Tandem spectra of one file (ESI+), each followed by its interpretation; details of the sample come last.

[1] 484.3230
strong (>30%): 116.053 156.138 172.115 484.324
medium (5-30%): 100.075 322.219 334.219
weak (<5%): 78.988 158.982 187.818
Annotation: Ranked ion formulas (unconfirmed): C30H46NO2S+ 0.53. Assuming C30H46NO2S+: main product ions: 334.219 C20H32NOS+, 322.219 C19H32NOS+, 172.115 C9H18NS+, 156.138 C9H18NO+, 116.053 C5H10NS+, 100.075 C5H10NO+. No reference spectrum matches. Observed at 426 s.

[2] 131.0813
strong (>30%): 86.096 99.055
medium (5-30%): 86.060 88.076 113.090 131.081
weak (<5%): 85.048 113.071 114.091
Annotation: Ion C5H11N2O2+, likely [M+H]+ of C5H10N2O2; structure open. Some main peaks are unassigned, so the spectrum may be mixed. Observed at 23 s.

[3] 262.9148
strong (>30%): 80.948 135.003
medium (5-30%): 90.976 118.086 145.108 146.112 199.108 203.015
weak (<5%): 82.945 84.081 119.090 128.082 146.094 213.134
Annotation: Best ion formula, uncertain: C6H3Cl3N2NaO2+. Some main peaks are unassigned, so the spectrum may be mixed. Observed at 18 s.

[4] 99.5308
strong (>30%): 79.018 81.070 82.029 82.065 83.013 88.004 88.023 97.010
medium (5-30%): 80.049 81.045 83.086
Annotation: No formula scored well. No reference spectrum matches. Observed at 159 s.

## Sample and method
Source: Homo sapiens
Instrument: Q Exactive
Sample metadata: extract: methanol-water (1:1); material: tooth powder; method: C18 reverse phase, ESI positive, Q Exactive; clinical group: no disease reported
Title: phase2 1000 teeth
